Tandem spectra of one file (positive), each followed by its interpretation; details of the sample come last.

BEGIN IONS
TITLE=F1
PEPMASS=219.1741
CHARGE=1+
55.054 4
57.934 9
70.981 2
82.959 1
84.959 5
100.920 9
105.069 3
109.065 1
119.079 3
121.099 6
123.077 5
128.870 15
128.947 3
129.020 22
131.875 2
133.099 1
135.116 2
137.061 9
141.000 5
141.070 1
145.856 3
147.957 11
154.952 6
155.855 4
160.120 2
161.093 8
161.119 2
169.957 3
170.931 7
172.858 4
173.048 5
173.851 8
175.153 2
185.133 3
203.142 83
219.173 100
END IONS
Best ion formula, uncertain: C15H23O+. tR 24.8 min.
Fragment ions: 219.173: precursor | 203.142: C14H19O+ | 105.069: C8H9+ | 55.054: C4H7+

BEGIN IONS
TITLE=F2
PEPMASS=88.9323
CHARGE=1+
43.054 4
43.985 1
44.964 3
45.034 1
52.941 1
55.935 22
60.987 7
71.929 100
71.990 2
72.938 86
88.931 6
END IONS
Reads as inorganic or metal-containing ion. tR 25.1 min.

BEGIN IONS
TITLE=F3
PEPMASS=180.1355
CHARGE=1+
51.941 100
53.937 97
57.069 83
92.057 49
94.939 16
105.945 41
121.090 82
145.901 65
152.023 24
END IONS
Best ion formula, uncertain: C9H19NNaO+. Another ion of the same compound would help confirm this. Much of the strong signal is not assigned to this ion. tR 25.3 min.

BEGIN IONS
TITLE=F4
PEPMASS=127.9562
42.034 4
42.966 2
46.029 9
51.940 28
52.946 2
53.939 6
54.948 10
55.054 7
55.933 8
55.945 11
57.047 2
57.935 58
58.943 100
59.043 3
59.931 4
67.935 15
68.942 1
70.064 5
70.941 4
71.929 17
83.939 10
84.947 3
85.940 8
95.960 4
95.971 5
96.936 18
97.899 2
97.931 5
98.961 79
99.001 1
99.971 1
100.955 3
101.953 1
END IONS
Reads as inorganic or metal-containing ion. tR 24.9 min.

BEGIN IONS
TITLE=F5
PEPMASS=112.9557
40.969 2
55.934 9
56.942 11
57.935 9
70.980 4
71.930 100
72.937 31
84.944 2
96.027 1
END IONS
Reads as inorganic or metal-containing ion. tR 25.1 min.

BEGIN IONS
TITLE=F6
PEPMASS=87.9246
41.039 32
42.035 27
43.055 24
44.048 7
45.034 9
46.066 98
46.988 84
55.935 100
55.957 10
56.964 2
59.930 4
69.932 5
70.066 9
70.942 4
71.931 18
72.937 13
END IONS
Formula: undetermined. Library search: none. tR 25.1 min.

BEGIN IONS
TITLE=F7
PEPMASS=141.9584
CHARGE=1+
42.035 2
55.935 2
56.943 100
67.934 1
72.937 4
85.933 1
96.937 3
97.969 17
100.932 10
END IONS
Reads as inorganic or metal-containing ion. tR 25.2 min.

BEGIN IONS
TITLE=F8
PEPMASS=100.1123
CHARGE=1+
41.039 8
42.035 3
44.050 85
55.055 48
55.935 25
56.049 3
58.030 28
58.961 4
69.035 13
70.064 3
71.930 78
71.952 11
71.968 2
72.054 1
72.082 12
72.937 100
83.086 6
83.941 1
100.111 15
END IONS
Likely formula C6H13N ([M+H]+, ion C6H14N+). Much of the strong signal is not assigned to this ion. tR 24.9 min.

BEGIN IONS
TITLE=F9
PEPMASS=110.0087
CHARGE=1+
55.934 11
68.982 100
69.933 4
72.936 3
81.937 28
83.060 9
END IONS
Reads as inorganic or metal-containing ion. tR 25.1 min.

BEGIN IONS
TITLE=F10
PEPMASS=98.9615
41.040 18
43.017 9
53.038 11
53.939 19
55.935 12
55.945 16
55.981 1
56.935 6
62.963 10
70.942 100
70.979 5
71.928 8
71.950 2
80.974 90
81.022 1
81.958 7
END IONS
Reads as inorganic or metal-containing ion. tR 25.0 min.

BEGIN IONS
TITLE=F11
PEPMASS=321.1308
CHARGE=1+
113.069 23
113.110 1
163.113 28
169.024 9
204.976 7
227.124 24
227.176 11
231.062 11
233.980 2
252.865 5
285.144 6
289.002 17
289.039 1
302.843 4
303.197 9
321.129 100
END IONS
By mass alone: 163.113 C11H15O+. Formula: undetermined. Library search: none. tR 24.8 min.

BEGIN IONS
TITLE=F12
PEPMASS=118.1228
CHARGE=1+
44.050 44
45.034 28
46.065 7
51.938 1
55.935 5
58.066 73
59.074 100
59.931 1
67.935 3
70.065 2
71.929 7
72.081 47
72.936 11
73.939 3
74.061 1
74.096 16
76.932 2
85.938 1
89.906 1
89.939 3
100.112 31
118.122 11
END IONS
[M+H]+ of C6H15NO, probably N,N-Diethylethanolamine, CCN(CC)CCO. Class: Organonitrogen compounds. tR 25.2 min.
Possible structures for C6H15NO [M+H]+ (probability): N,N-Diethylethanolamine, CCN(CC)CCO: 0.80 | other: 0.20
Fragment ions: 118.122: precursor | 100.112: C6H14N+ | 74.096: C4H12N+ | 72.081: C4H10N+ | 58.066: C3H8N+ | 46.065: C2H8N+ | 45.034: C2H5O+ | 44.050: C2H6N+

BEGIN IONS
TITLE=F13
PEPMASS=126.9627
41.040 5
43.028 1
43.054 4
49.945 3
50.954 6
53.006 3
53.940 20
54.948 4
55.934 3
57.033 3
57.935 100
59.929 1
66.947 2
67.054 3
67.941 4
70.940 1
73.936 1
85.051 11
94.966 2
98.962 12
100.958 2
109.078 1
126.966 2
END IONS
Reads as inorganic or metal-containing ion. tR 24.6 min.

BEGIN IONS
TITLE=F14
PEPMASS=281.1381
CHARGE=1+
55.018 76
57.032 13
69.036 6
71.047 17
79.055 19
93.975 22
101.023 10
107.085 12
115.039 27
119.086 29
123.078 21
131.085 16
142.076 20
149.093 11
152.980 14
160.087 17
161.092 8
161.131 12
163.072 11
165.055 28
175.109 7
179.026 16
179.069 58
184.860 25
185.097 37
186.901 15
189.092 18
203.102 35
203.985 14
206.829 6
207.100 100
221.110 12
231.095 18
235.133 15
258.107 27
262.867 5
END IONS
Likely formula C15H20O5 ([M+H]+, ion C15H21O5+). tR 24.8 min.
Possible structures for C15H20O5 [M+H]+ (probability): ethyl 5-(3,4-dimethoxyphenyl)-5-oxopentanoate, CCOC(=O)CCCC(=O)c1ccc(OC)c(OC)c1: 0.40 | ethyl 5-(3,5-dimethoxyphenyl)-5-oxopentanoate, CCOC(=O)CCCC(=O)c1cc(OC)cc(OC)c1: 0.05 | other: 0.55
Fragment ions: 235.133: C14H19O3+ | 207.100: C12H15O3+ | 189.092: C12H13O2+ | 185.097: C13H13O+ | 179.069: C10H11O3+ | 165.055: C9H9O3+ | 161.131: C12H17+ | 131.085: C10H11+ | 119.086: C9H11+ | 115.039: C5H7O3+ | 107.085: C8H11+ | 101.023: C4H5O3+ | 79.055: C6H7+ | 57.032: C3H5O+ | 55.018: C3H3O+

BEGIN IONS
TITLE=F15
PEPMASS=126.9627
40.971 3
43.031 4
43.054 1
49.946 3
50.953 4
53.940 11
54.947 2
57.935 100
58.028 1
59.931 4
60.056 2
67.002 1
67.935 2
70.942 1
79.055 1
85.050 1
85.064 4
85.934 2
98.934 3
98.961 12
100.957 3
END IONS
Reads as inorganic or metal-containing ion. tR 25.1 min.

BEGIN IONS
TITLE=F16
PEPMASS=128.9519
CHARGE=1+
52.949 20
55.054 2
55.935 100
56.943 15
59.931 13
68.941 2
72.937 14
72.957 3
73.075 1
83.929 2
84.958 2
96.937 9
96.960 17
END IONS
Reads as inorganic or metal-containing ion. tR 24.9 min.

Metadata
Organism or sample type: Homo sapiens
Mass spectrometer: 6545 Q-TOF LC/MS
Study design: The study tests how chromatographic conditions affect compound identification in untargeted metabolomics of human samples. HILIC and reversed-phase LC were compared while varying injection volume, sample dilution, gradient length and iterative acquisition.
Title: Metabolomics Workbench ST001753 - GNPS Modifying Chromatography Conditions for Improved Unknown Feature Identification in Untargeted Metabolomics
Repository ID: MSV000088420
